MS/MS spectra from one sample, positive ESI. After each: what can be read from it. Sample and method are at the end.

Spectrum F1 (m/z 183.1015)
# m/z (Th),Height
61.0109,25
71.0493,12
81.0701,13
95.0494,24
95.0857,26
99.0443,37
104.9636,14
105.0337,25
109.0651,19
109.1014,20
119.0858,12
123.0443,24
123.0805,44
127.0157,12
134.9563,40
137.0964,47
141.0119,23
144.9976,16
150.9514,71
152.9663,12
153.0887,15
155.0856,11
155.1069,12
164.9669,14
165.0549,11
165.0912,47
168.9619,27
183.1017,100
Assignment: C10H15O3+; most likely C10H14O3 as [M+H]+. No structure assigned. Estimated probability 0.78. Observed at 606 s.
Fragment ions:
  183.1017 precursor
  165.0912 C10H13O2+ (loss of H2O)
  155.1069 C9H15O2+ (loss of CO)
  137.0964 C9H13O+ (loss of CH2O2)
  123.0805 C8H11O+ (loss of C2H4O2)
  123.0443 C7H7O2+ (loss of C3H8O)
  119.0858 C9H11+ (loss of CH2O2 + H2O)
  109.1014 C8H13+ (loss of C2H2O3)
  109.0651 C7H9O+ (loss of C3H6O2)
  105.0337 C7H5O+ (loss of C3H10O2)
  99.0443 C5H7O2+ (loss of C5H8O)
  95.0857 C7H11+ (loss of C3H4O3)
  95.0494 C6H7O+ (loss of C4H8O2)
  81.0701 C6H9+
  71.0493 C4H7O+

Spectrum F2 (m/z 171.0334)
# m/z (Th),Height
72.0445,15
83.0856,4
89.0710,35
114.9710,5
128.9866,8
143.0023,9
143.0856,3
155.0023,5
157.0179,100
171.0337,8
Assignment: Likely calcium adduct ion: CaC7H10NNa+. Estimated probability 0.72. Observed at 609 s.

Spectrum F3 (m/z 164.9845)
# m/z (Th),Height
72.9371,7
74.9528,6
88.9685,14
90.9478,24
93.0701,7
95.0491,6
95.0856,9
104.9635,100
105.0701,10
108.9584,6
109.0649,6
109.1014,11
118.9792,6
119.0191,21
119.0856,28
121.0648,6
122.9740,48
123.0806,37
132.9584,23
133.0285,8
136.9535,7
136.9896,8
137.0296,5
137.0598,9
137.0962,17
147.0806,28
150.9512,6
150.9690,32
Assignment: Likely iron adduct ion: FeC3H9O4+. Estimated probability 0.97. Observed at 611 s.

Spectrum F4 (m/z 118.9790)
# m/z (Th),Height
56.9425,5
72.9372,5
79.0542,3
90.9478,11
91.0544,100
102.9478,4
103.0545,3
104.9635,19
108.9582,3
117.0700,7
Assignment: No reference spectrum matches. Formula: undetermined. Neutral losses: C2H4 to 90.9478. Observed at 607 s.

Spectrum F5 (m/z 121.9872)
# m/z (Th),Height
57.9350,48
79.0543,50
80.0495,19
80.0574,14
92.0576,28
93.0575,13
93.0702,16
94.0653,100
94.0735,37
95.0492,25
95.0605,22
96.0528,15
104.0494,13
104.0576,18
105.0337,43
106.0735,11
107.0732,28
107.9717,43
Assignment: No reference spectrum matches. Formula: undetermined. Observed at 607 s.

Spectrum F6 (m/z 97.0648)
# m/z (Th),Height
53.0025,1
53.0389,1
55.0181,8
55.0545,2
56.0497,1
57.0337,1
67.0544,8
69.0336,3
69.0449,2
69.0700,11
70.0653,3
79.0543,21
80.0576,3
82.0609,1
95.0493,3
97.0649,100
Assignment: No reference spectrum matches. Formula: undetermined. Neutral losses: H2O to 79.0543, CO to 69.0700, CH2O to 67.0544, C3H6 to 55.0181. Fragments with one fitting formula: 95.0493 C6H7O+, 79.0543 C6H7+, 69.0700 C5H9+, 69.0449 C3H5N2+, 69.0336 C4H5O+, 67.0544 C5H7+, 55.0545 C4H7+, 55.0181 C3H3O+. Observed at 608 s.

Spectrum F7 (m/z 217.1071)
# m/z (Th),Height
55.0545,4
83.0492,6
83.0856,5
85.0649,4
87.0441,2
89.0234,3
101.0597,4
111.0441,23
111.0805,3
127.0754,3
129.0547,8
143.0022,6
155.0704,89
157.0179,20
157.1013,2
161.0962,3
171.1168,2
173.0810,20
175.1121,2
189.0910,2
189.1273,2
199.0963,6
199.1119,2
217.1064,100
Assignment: C10H17O5+; most likely C10H16O5 as [M+H]+. No structure assigned. Estimated probability 0.81. Observed at 612 s.
Structure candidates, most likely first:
  Lactone G (AA-DEG), O=C1CCCCC(=O)OCCOCCO1 as [M+H]+ 0.21
  bis(2-hydroxyethyl) hexanedioate, O=C(CCCCC(=O)OCCO)OCCO as [M+H-H2O]+ 0.06
  something else 0.73
Fragment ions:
  217.1064 precursor
  199.0963 C10H15O4+ (loss of H2O)
  173.0810 C8H13O4+ (loss of C2H4O)
  155.0704 C8H11O3+ (loss of C2H6O2)
  129.0547 C6H9O3+ (loss of C4H8O2)
  111.0441 C6H7O2+
  101.0597 C5H9O2+
  85.0649 C5H9O+
  83.0856 C6H11+
  83.0492 C5H7O+
  55.0545 C4H7+

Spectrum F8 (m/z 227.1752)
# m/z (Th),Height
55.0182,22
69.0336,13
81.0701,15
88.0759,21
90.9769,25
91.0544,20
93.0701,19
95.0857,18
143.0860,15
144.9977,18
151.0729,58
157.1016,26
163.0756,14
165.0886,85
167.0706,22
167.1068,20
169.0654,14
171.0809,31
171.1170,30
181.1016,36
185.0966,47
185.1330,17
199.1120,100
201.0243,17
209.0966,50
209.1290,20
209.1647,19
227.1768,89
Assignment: Best ion formula, uncertain: C12H23N2O2+. A better scan would help confirm this. Observed at 607 s.

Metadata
Mass spectrometer: Q Exactive HF
Study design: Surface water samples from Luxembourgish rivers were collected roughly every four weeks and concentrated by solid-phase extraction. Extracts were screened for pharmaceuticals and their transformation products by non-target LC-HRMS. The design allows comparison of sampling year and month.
Material: river surface water
Method: LC-HRMS Q Exactive HF, positive mode
Setting: river, Luxembourg monitoring
Extract: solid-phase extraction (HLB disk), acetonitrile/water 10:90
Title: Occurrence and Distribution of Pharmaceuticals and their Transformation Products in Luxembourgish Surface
